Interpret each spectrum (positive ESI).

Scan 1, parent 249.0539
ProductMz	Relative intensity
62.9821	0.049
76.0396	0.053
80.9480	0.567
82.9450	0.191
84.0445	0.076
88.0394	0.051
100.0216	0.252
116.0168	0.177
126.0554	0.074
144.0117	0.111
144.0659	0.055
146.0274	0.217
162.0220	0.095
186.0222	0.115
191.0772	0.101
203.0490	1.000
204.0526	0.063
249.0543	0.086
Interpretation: C8H13N2O5S+; most likely C8H12N2O5S as [M+H]+. No structure assigned. This scan alone may not settle the call. Observed at 24 s.
Structure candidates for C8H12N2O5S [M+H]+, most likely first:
  CC1(C(=O)O)NC(C(=O)NCC(=O)O)CS1 (in silico) 14%
  none of these 86%
Peaks:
  76.0396 C2H6NO2+
  84.0445 C4H6NO+
  88.0394 C3H6NO2+
  100.0216 C4H6NS+
  116.0168 C4H6NOS+
  126.0554 C6H8NO2+
  144.0117 C5H6NO2S+
  144.0659 C6H10NO3+
  146.0274 C5H8NO2S+
  162.0220 C5H8NO3S+ (C3H5NO2 lost)
  186.0222 C7H8NO3S+ (CH5NO2 lost)
  203.0490 C7H11N2O3S+ (CH2O2 lost)
  249.0543 C8H13N2O5S+ (precursor)

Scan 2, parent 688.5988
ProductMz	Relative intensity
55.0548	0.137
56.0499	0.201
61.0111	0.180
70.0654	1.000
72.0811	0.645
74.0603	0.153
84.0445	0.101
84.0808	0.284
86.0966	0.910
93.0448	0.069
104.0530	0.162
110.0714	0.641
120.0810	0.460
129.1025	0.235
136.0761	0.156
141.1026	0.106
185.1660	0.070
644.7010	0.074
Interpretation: Ranked ion formulas (unconfirmed): C42H78N3O4+ (83% of fragment height). Assuming C42H78N3O4+: assigned ions: 185.1660 C10H21N2O+, 141.1026 C7H13N2O+, 136.0761 C8H10NO+, 129.1025 C6H13N2O+, 120.0810 C8H10N+, 110.0714 C5H8N3+, 93.0448 C5H5N2+, 86.0966 C5H12N+, 84.0808 C5H10N+, 84.0445 C4H6NO+, 74.0603 C3H8NO+, 72.0811 C4H10N+, 70.0654 C4H8N+, 56.0499 C3H6N+, 55.0548 C4H7+. Observed at 234 s.

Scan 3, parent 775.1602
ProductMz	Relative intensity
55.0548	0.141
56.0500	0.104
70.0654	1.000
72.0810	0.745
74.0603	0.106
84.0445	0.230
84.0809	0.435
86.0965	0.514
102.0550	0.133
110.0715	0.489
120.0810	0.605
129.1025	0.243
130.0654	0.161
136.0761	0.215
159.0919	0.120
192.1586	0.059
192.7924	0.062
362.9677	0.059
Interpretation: By mass alone: 159.0919 C10H11N2+, 136.0761 C8H10NO+, 130.0654 C9H8N+, 129.1025 C6H13N2O+, 120.0810 C8H10N+, 110.0715 C5H8N3+, 102.0550 C4H8NO2+, 86.0965 C5H12N+, 84.0809 C5H10N+, 84.0445 C4H6NO+, 74.0603 C3H8NO+, 72.0810 C4H10N+, 70.0654 C4H8N+, 56.0500 C3H6N+, 55.0548 C4H7+. Observed at 231 s.

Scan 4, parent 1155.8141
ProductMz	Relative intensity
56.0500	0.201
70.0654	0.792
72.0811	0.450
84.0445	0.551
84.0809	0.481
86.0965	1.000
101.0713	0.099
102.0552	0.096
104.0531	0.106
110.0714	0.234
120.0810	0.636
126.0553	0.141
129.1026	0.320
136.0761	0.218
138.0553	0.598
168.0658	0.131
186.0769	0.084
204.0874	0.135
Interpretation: By mass alone: 168.0658 C8H10NO3+, 138.0553 C7H8NO2+, 136.0761 C8H10NO+, 129.1026 C6H13N2O+, 126.0553 C6H8NO2+, 120.0810 C8H10N+, 110.0714 C5H8N3+, 102.0552 C4H8NO2+, 101.0713 C4H9N2O+, 86.0965 C5H12N+, 84.0809 C5H10N+, 84.0445 C4H6NO+, 72.0811 C4H10N+, 70.0654 C4H8N+, 56.0500 C3H6N+. Observed at 252 s.

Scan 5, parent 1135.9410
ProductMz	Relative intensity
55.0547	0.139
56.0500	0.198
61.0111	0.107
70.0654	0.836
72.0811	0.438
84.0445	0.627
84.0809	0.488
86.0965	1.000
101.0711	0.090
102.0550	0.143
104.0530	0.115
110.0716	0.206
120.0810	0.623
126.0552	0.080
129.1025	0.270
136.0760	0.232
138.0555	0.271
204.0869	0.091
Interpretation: By mass alone: 138.0555 C7H8NO2+, 136.0760 C8H10NO+, 129.1025 C6H13N2O+, 126.0552 C6H8NO2+, 120.0810 C8H10N+, 110.0716 C5H8N3+, 102.0550 C4H8NO2+, 101.0711 C4H9N2O+, 86.0965 C5H12N+, 84.0809 C5H10N+, 84.0445 C4H6NO+, 72.0811 C4H10N+, 70.0654 C4H8N+, 56.0500 C3H6N+, 55.0547 C4H7+. Observed at 229 s.

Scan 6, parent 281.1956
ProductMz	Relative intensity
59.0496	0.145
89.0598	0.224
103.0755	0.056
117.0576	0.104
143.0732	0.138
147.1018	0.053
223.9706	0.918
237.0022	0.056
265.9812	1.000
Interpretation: C13H29O6+; most likely C13H28O6 as [M+H]+. No structure assigned. Much of the strong signal is not assigned to this ion. Observed at 156 s.

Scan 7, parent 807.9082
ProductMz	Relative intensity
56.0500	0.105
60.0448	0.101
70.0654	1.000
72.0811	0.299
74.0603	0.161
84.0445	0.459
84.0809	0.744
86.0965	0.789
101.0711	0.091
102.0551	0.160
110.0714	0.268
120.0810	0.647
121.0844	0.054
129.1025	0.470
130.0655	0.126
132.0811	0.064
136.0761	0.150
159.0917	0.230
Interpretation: By mass alone: 159.0917 C10H11N2+, 136.0761 C8H10NO+, 132.0811 C9H10N+, 130.0655 C9H8N+, 129.1025 C6H13N2O+, 120.0810 C8H10N+, 110.0714 C5H8N3+, 102.0551 C4H8NO2+, 101.0711 C4H9N2O+, 86.0965 C5H12N+, 84.0809 C5H10N+, 84.0445 C4H6NO+, 74.0603 C3H8NO+, 72.0811 C4H10N+, 70.0654 C4H8N+, 60.0448 C2H6NO+, 56.0500 C3H6N+. Observed at 255 s.

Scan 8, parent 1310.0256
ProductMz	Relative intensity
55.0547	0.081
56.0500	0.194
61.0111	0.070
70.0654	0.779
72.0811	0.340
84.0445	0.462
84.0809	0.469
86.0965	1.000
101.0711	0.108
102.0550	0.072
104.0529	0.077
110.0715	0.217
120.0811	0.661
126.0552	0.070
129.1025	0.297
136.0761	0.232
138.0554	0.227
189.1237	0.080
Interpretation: By mass alone: 138.0554 C7H8NO2+, 136.0761 C8H10NO+, 129.1025 C6H13N2O+, 126.0552 C6H8NO2+, 120.0811 C8H10N+, 110.0715 C5H8N3+, 102.0550 C4H8NO2+, 101.0711 C4H9N2O+, 86.0965 C5H12N+, 84.0809 C5H10N+, 84.0445 C4H6NO+, 72.0811 C4H10N+, 70.0654 C4H8N+, 56.0500 C3H6N+, 55.0547 C4H7+. Observed at 260 s.

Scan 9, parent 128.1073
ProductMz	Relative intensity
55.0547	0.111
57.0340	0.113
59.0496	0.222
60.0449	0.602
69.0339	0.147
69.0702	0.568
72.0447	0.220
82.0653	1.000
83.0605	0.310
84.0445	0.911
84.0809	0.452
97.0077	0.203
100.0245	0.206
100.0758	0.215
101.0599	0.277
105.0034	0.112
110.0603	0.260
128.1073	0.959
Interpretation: Ion formula probably C7H14NO+. Observed at 33 s.
Peaks:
  55.0547 C4H7+ (C3H7NO lost)
  57.0340 C3H5O+ (C4H9N lost)
  59.0496 C3H7O+ (C4H7N lost)
  60.0449 C2H6NO+ (C5H8 lost)
  69.0339 C4H5O+ (C3H9N lost)
  69.0702 C5H9+ (C2H5NO lost)
  72.0447 C3H6NO+ (C4H8 lost)
  82.0653 C5H8N+ (C2H6O lost)
  84.0445 C4H6NO+ (C3H8 lost)
  84.0809 C5H10N+ (C2H4O lost)
  100.0758 C5H10NO+ (C2H4 lost)
  128.1073 C7H14NO+ (precursor)

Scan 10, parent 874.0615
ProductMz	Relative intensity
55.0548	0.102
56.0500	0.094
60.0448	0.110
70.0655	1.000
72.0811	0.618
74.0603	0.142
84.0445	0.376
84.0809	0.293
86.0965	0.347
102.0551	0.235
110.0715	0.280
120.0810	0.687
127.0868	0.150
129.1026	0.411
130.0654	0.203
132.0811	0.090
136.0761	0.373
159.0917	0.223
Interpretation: By mass alone: 159.0917 C10H11N2+, 136.0761 C8H10NO+, 132.0811 C9H10N+, 130.0654 C9H8N+, 129.1026 C6H13N2O+, 127.0868 C6H11N2O+, 120.0810 C8H10N+, 110.0715 C5H8N3+, 102.0551 C4H8NO2+, 86.0965 C5H12N+, 84.0809 C5H10N+, 84.0445 C4H6NO+, 74.0603 C3H8NO+, 72.0811 C4H10N+, 70.0655 C4H8N+, 60.0448 C2H6NO+, 56.0500 C3H6N+, 55.0548 C4H7+. Observed at 221 s.

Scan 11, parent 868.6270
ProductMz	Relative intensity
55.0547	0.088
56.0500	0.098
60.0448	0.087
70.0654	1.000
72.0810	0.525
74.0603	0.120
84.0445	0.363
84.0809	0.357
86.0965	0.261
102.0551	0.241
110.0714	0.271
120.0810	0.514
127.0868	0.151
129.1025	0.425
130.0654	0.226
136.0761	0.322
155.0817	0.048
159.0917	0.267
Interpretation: By mass alone: 159.0917 C10H11N2+, 136.0761 C8H10NO+, 130.0654 C9H8N+, 129.1025 C6H13N2O+, 127.0868 C6H11N2O+, 120.0810 C8H10N+, 110.0714 C5H8N3+, 102.0551 C4H8NO2+, 86.0965 C5H12N+, 84.0809 C5H10N+, 84.0445 C4H6NO+, 74.0603 C3H8NO+, 72.0810 C4H10N+, 70.0654 C4H8N+, 60.0448 C2H6NO+, 56.0500 C3H6N+, 55.0547 C4H7+. Observed at 223 s.

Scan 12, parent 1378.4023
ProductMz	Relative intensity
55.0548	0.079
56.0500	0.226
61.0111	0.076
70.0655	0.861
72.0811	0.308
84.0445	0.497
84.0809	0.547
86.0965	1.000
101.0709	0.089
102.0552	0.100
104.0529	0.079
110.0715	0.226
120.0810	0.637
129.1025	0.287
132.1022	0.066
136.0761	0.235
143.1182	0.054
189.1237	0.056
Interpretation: By mass alone: 143.1182 C7H15N2O+, 136.0761 C8H10NO+, 132.1022 C6H14NO2+, 129.1025 C6H13N2O+, 120.0810 C8H10N+, 110.0715 C5H8N3+, 102.0552 C4H8NO2+, 101.0709 C4H9N2O+, 86.0965 C5H12N+, 84.0809 C5H10N+, 84.0445 C4H6NO+, 72.0811 C4H10N+, 70.0655 C4H8N+, 56.0500 C3H6N+, 55.0548 C4H7+. Observed at 225 s.

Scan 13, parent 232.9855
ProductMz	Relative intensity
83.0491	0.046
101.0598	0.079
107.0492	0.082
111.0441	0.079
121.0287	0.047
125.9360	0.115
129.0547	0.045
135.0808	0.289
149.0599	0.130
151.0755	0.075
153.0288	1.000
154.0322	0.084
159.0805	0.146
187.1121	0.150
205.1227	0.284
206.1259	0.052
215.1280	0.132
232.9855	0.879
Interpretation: Losses from the precursor: SO3 to 153.0288. Observed at 228 s.

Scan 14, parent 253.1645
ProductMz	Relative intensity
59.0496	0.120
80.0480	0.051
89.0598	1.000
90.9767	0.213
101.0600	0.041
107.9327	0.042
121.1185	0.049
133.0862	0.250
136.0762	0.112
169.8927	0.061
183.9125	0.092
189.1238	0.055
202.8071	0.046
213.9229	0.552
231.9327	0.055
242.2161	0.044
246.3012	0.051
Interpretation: C11H25O6+; most likely C11H24O6 as [M+H]+. No structure assigned. This scan alone may not settle the call. Observed at 112 s.
Structure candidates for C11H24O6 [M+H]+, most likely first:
  CC(CO)OCCOCCOCCOCCO (in silico) 10%
  none of these 90%
Peaks:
  59.0496 C3H7O+
  89.0598 C4H9O2+
  101.0600 C5H9O2+
  133.0862 C6H13O3+

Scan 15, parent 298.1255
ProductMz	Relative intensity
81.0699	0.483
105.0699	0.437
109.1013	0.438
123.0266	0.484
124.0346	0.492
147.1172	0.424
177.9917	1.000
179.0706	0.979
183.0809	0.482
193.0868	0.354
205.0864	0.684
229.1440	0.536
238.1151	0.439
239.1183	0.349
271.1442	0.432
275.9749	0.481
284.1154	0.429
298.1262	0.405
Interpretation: Ion formula probably C18H20NOS+. This scan alone may not settle the call. Much of the strong signal is not assigned to this ion. Observed at 226 s.

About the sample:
Sample origin: Homo sapiens
Acquired on: Q Exactive
Study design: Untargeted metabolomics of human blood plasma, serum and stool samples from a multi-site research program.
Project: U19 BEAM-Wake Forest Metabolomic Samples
